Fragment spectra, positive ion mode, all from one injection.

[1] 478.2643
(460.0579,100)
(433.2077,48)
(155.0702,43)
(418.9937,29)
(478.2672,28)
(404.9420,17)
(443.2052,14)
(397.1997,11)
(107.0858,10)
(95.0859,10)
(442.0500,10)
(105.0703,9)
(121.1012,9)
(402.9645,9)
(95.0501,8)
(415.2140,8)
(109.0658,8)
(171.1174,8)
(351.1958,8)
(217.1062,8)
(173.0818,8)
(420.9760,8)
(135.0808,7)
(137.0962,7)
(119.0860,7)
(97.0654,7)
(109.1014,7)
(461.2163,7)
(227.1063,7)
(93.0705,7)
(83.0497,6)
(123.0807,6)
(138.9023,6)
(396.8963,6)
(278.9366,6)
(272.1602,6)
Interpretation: Mass differences fit C2H7N to 433.2077. Low-mass fragments fit 171.1174 C13H15+, 155.0702 C8H11O3+, 137.0962 C9H13O+, 135.0808 C9H11O+, 123.0807 C8H11O+, 121.1012 C9H13+, 119.0860 C9H11+, 109.1014 C8H13+, 107.0858 C8H11+, 105.0703 C8H9+, 95.0859 C7H11+, 83.0497 C5H7O+. No formula scored well. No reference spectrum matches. Eluted at 7.5 min.

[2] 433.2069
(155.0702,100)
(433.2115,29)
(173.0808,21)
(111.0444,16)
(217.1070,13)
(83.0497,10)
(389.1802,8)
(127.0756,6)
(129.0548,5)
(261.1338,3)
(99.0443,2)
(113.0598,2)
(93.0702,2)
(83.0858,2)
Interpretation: Tentatively 1,4,7,14,17,20-hexaoxacyclohexacosane-8,13,21,26-tetrone, O=C1CCCCC(=O)OCCOCCOC(=O)CCCCC(=O)OCCOCCO1 (C20H32O10, [M+H]+). Likely class: Carboxylic acids and derivatives. Eluted at 7.5 min.
Fragment ions: 83.0497 C5H7O+; 111.0444 C6H7O2+; 127.0756 C7H11O2+; 129.0548 C6H9O3+; 155.0702 C8H11O3+; 173.0808 C8H13O4+; 217.1070 C10H17O5+; 389.1802 C18H29O9+ (C2H4O lost); 433.2115 precursor
Possible structures for C20H32O10 [M+H]+ (probability): 1,4,7,14,17,20-hexaoxacyclohexacosane-8,13,21,26-tetrone, O=C1CCCCC(=O)OCCOCCOC(=O)CCCCC(=O)OCCOCCO1, p=65%; not listed, p=35%

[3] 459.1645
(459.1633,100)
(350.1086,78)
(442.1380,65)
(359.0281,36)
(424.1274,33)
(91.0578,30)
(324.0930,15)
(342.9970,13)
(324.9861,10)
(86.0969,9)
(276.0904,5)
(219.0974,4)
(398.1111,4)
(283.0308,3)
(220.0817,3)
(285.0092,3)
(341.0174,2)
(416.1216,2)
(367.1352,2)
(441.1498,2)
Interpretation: Mass differences fit NH3 to 442.1380, H2O + NH3 to 424.1274. Low-mass fragments fit 86.0969 C5H12N+. No formula scored well. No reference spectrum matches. Eluted at 7.5 min.

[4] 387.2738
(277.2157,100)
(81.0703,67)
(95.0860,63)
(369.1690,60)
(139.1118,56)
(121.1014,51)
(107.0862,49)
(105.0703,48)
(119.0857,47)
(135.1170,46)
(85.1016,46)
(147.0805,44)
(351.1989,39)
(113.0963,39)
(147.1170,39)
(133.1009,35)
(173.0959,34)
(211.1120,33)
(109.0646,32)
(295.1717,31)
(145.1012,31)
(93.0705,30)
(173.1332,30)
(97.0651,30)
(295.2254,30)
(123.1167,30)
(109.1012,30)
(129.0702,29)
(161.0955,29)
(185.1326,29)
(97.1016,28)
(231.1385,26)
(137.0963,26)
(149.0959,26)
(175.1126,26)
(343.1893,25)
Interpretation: Tentative composition C21H39O6+. Eluted at 7.5 min.
Fragment ions: 81.0703 C6H9+; 85.1016 C6H13+; 93.0705 C7H9+; 95.0860 C7H11+; 97.0651 C6H9O+; 97.1016 C7H13+; 105.0703 C8H9+; 107.0862 C8H11+; 109.0646 C7H9O+; 109.1012 C8H13+; 113.0963 C7H13O+; 119.0857 C9H11+; 121.1014 C9H13+; 123.1167 C9H15+; 129.0702 C10H9+; 133.1009 C10H13+; 135.1170 C10H15+; 137.0963 C9H13O+; 139.1118 C9H15O+; 145.1012 C11H13+; 147.0805 C10H11O+; 147.1170 C11H15+; 149.0959 C10H13O+; 161.0955 C11H13O+; 173.0959 C12H13O+; 173.1332 C13H17+; 175.1126 C12H15O+; 185.1326 C14H17+; 211.1120 C15H15O+ (C6H24O5 lost); 277.2157 C18H29O2+ (C3H10O4 lost)

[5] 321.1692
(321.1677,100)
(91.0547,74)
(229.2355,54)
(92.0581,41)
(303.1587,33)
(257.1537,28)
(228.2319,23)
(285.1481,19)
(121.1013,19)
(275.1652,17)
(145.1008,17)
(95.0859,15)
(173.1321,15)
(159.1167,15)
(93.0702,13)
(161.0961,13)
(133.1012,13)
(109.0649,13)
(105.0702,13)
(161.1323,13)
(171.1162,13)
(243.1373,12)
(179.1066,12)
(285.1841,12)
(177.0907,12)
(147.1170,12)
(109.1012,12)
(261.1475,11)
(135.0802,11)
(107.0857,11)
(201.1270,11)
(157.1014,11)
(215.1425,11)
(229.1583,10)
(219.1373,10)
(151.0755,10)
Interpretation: C18H25O5+; most likely C18H24O5 as [M+H]+. No structure assigned. Eluted at 7.6 min.
Fragment ions: 91.0547 C7H7+; 93.0702 C7H9+; 95.0859 C7H11+; 105.0702 C8H9+; 107.0857 C8H11+; 109.0649 C7H9O+; 109.1012 C8H13+; 121.1013 C9H13+; 133.1012 C10H13+ (C8H12O5 lost); 135.0802 C9H11O+ (C9H14O4 lost); 145.1008 C11H13+ (C7H12O5 lost); 147.1170 C11H15+ (C7H10O5 lost); 151.0755 C9H11O2+ (C9H14O3 lost); 157.1014 C12H13+ (C6H12O5 lost); 159.1167 C12H15+ (C6H10O5 lost); 161.0961 C11H13O+ (C7H12O4 lost); 161.1323 C12H17+ (C6H8O5 lost); 171.1162 C13H15+ (C5H10O5 lost); 173.1321 C13H17+ (C5H8O5 lost); 177.0907 C11H13O2+ (C7H12O3 lost); 179.1066 C11H15O2+ (C7H10O3 lost); 201.1270 C14H17O+ (C4H8O4 lost); 215.1425 C15H19O+ (C3H6O4 lost); 219.1373 C14H19O2+ (C4H6O3 lost); 229.1583 C16H21O+ (C2H4O4 lost); 257.1537 C17H21O2+ (CH2O2 + H2O lost); 275.1652 C17H23O3+ (CH2O2 lost); 285.1481 C18H21O3+ (2 H2O lost); 303.1587 C18H23O4+ (H2O lost); 321.1677 precursor

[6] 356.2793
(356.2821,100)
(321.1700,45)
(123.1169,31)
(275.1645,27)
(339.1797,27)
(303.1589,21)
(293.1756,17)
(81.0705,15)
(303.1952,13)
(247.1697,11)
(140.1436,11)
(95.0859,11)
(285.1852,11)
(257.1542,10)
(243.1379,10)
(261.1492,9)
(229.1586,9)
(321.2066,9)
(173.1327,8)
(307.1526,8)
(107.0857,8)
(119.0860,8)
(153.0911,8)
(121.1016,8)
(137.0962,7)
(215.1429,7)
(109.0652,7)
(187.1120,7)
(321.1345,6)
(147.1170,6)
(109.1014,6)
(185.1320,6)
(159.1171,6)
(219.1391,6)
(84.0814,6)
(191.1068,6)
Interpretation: Composition C20H38NO4+; not identified further. A better scan would help confirm this. Eluted at 7.6 min.

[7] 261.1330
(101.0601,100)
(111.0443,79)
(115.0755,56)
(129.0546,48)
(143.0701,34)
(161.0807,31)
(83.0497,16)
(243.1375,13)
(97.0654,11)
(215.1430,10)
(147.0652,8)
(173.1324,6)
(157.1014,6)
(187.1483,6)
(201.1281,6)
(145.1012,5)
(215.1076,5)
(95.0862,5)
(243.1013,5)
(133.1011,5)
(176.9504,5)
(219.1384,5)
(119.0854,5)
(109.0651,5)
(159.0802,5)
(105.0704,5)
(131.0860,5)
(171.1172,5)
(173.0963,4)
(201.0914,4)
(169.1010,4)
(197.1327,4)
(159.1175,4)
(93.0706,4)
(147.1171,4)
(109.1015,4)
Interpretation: C12H21O6+; most likely C12H20O6 as [M+H]+. No structure assigned. Eluted at 7.6 min.
Fragment ions: 83.0497 C5H7O+ (C7H14O5 lost); 95.0862 C7H11+ (C5H10O6 lost); 97.0654 C6H9O+ (C6H12O5 lost); 101.0601 C5H9O2+ (C7H12O4 lost); 105.0704 C8H9+ (C4H12O6 lost); 109.0651 C7H9O+ (C5H12O5 lost); 111.0443 C6H7O2+ (C6H14O4 lost); 115.0755 C6H11O2+ (C6H10O4 lost); 119.0854 C9H11+ (C3H10O6 lost); 129.0546 C6H9O3+ (C6H12O3 lost); 131.0860 C10H11+ (C2H10O6 lost); 133.1011 C10H13+ (C2H8O6 lost); 143.0701 C7H11O3+ (C5H10O3 lost); 145.1012 C11H13+ (CH8O6 lost); 147.0652 C6H11O4+ (C6H10O2 lost); 159.0802 C11H11O+ (CH10O5 lost); 161.0807 C7H13O4+ (C5H8O2 lost)

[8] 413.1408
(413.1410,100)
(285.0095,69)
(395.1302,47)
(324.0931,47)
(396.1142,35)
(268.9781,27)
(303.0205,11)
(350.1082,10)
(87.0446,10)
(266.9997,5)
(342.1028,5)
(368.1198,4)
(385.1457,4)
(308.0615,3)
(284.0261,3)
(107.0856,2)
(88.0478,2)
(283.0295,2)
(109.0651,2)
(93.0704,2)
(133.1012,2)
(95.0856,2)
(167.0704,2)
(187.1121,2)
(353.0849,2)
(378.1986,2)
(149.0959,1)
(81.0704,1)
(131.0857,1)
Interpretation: Mass differences fit NH3 to 396.1142, H2O to 395.1302. Low-mass fragments fit 87.0446 C4H7O2+. No formula scored well. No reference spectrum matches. Eluted at 7.6 min.

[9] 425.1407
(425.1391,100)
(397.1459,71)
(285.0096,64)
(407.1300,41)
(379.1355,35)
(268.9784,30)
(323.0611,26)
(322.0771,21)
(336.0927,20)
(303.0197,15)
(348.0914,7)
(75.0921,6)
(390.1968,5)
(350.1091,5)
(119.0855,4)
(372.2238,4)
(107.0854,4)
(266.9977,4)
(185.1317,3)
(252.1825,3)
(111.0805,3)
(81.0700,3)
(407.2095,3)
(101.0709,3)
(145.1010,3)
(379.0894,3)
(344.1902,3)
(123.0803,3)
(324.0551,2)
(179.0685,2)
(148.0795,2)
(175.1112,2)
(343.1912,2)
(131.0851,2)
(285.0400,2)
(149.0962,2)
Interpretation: Mass differences fit CO to 397.1459, CH2O2 to 379.1355. Low-mass fragments fit 119.0855 C9H11+, 107.0854 C8H11+, 75.0921 C3H11N2+. Formula candidates: C15H25N2O12+ 0.50. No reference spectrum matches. Eluted at 7.6 min.

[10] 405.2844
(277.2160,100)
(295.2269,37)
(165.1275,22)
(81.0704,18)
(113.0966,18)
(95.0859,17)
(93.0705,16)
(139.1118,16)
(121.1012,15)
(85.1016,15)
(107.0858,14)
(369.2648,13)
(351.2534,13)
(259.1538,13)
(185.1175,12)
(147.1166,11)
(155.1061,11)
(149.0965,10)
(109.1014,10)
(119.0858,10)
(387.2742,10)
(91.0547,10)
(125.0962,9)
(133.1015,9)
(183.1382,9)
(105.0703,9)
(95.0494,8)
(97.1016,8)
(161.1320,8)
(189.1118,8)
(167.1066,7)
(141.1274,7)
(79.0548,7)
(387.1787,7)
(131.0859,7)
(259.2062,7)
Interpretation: Tentatively the lipid MG 18:1;O3 (C21H40O7, [M+H]+). Eluted at 7.7 min.
Fragment ions: 79.0548 C6H7+; 81.0704 C6H9+; 85.1016 C6H13+; 91.0547 C7H7+; 93.0705 C7H9+; 95.0494 C6H7O+; 95.0859 C7H11+; 97.1016 C7H13+; 105.0703 C8H9+; 107.0858 C8H11+; 109.1014 C8H13+; 113.0966 C7H13O+; 119.0858 C9H11+; 121.1012 C9H13+; 125.0962 C8H13O+; 131.0859 C10H11+; 133.1015 C10H13+; 139.1118 C9H15O+; 141.1274 C9H17O+; 147.1166 C11H15+; 149.0965 C10H13O+; 155.1061 C9H15O2+; 161.1320 C12H17+; 165.1275 C11H17O+; 167.1066 C10H15O2+; 183.1382 C11H19O2+; 185.1175 C10H17O3+; 189.1118 C9H17O4+; 259.1538 C13H23O5+ (C8H18O2 lost); 259.2062 C18H27O+ (C3H14O6 lost); 277.2160 C18H29O2+ (C3H12O5 lost); 295.2269 C18H31O3+ (C3H10O4 lost); 351.2534 C21H35O4+ (3 H2O lost); 369.2648 C21H37O5+ (2 H2O lost); 387.2742 C21H39O6+ (H2O lost)

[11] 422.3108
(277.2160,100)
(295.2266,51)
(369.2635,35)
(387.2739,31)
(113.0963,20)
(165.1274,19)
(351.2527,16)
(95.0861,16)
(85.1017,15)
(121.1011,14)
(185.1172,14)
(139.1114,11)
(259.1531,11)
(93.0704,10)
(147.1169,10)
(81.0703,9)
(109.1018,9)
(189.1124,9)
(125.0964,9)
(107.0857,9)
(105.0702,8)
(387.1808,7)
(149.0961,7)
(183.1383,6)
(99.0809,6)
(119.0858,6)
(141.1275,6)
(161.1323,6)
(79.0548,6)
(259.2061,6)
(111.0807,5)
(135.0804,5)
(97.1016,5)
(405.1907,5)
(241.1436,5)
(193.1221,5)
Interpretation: Tentatively the lipid MG 18:1;O3 (C21H40O7, [M+NH4]+). Eluted at 7.7 min.
Fragment ions: 79.0548 C6H7+; 81.0703 C6H9+; 85.1017 C6H13+; 93.0704 C7H9+; 95.0861 C7H11+; 97.1016 C7H13+; 99.0809 C6H11O+; 105.0702 C8H9+; 107.0857 C8H11+; 109.1018 C8H13+; 111.0807 C7H11O+; 113.0963 C7H13O+; 119.0858 C9H11+; 121.1011 C9H13+; 125.0964 C8H13O+; 135.0804 C9H11O+; 139.1114 C9H15O+; 141.1275 C9H17O+; 147.1169 C11H15+; 149.0961 C10H13O+; 161.1323 C12H17+; 165.1274 C11H17O+; 183.1383 C11H19O2+; 185.1172 C10H17O3+; 189.1124 C9H17O4+; 193.1221 C12H17O2+; 259.2061 C18H27O+ (C3H17NO6 lost); 277.2160 C18H29O2+ (C3H15NO5 lost); 295.2266 C18H31O3+ (C3H13NO4 lost); 351.2527 C21H35O4+ (H9NO3 lost); 369.2635 C21H37O5+ (2 H2O + NH3 lost); 387.2739 C21H39O6+ (H2O + NH3 lost)

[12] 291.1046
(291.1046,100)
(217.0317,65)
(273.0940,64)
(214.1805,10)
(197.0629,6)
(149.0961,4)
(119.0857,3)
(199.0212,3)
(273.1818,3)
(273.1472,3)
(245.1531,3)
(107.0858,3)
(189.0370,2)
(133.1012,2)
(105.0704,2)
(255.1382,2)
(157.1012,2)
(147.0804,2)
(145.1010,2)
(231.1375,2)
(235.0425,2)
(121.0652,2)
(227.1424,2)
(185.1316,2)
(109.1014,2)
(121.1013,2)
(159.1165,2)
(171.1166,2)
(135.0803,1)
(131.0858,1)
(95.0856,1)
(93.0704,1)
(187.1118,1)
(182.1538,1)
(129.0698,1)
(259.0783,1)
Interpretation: Tentative composition C16H19O3S+. Eluted at 7.7 min.
Fragment ions: 119.0857 C9H11+ (C7H8O3S lost); 149.0961 C10H13O+ (C6H6O2S lost); 197.0629 C10H13O2S+ (C6H6O lost); 217.0317 C12H9O2S+ (C4H10O lost); 273.0940 C16H17O2S+ (H2O lost); 291.1046 precursor

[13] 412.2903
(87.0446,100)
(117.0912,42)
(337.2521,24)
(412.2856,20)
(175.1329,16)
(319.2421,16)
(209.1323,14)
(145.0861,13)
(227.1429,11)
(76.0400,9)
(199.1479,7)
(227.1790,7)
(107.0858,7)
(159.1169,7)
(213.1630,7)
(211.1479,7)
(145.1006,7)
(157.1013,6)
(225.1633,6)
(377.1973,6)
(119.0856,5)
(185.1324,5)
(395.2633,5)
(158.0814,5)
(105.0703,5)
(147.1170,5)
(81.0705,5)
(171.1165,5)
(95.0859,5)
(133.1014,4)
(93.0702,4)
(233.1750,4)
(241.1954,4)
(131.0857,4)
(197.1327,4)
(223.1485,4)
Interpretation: C19H42NO8+; most likely C19H38O8 as [M+NH4]+. No structure assigned. A better scan would help confirm this. Eluted at 7.7 min.
Fragment ions: 81.0705 C6H9+; 87.0446 C4H7O2+; 93.0702 C7H9+; 95.0859 C7H11+; 105.0703 C8H9+; 107.0858 C8H11+; 117.0912 C6H13O2+; 119.0856 C9H11+; 133.1014 C10H13+; 145.0861 C7H13O3+; 145.1006 C11H13+; 147.1170 C11H15+; 157.1013 C12H13+; 158.0814 C7H12NO3+; 159.1169 C12H15+; 171.1165 C13H15+; 175.1329 C9H19O3+; 185.1324 C14H17+; 199.1479 C15H19+; 209.1323 C16H17+; 211.1479 C16H19+; 225.1633 C17H21+ (C2H21NO8 lost); 233.1750 C12H25O4+ (C7H17NO4 lost); 395.2633 C19H39O8+ (NH3 lost)
Possible structures for C19H38O8 [M+NH4]+ (probability): CC(O)COC(C)COC(C)COC(C)COC(C)COC(C)COC=O (in silico), p=13%; CC(COC(C)COC(C)COC(C)COC(C)COC(C)CO)OC=O (in silico), p=5%; not listed, p=82%

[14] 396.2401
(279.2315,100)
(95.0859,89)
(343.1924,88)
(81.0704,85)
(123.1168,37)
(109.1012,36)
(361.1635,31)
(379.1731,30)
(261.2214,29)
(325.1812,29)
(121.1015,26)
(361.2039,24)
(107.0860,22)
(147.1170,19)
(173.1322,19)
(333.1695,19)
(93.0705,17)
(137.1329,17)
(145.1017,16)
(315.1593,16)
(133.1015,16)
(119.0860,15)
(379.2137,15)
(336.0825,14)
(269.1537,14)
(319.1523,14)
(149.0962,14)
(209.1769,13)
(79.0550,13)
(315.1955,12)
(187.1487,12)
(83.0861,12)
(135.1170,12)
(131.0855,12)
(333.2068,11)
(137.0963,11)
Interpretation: C18H38NO6S+; most likely C18H34O6S as [M+NH4]+. No structure assigned. Eluted at 7.7 min.
Fragment ions: 79.0550 C6H7+; 81.0704 C6H9+; 83.0861 C6H11+; 93.0705 C7H9+; 95.0859 C7H11+; 107.0860 C8H11+; 109.1012 C8H13+; 119.0860 C9H11+; 121.1015 C9H13+; 123.1168 C9H15+; 131.0855 C10H11+; 133.1015 C10H13+; 135.1170 C10H15+; 137.0963 C9H13O+; 137.1329 C10H17+; 145.1017 C11H13+; 147.1170 C11H15+; 149.0962 C10H13O+; 173.1322 C13H17+; 187.1487 C14H19+; 361.2039 C18H33O5S+ (H2O + NH3 lost)
Possible structures for C18H34O6S [M+NH4]+ (probability): O=C(O)CCCCCCCC1OC1CCCCCCCCS(=O)(=O)O (in silico), p=6%; 9-(3-heptyloxiran-2-yl)-9-sulfononanoic acid, CCCCCCCC1OC1C(CCCCCCCC(=O)O)S(=O)(=O)O, p=5%; 8-(3-octyloxiran-2-yl)-8-sulfooctanoic acid, CCCCCCCCC1OC1C(CCCCCCC(=O)O)S(=O)(=O)O, p=3%; not listed, p=86%

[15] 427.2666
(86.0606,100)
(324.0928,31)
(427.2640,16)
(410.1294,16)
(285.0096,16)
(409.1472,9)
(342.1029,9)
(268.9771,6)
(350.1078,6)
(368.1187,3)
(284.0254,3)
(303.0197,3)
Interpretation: Composition C21H40NaO7+; not identified further. This ion alone may not settle the call. Some main peaks are unassigned, so the spectrum may be mixed. Eluted at 7.7 min.

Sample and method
Source given for the study: environmental samples
Acquired on: Q Exactive
Sample: material: seawater dissolved organic matter; method: C18 reverse phase, Q Exactive; depth (m): 10; setting: reef; extract: solid phase extraction (PPL), methanol elution
Title: DOM samples from Aruba 2019
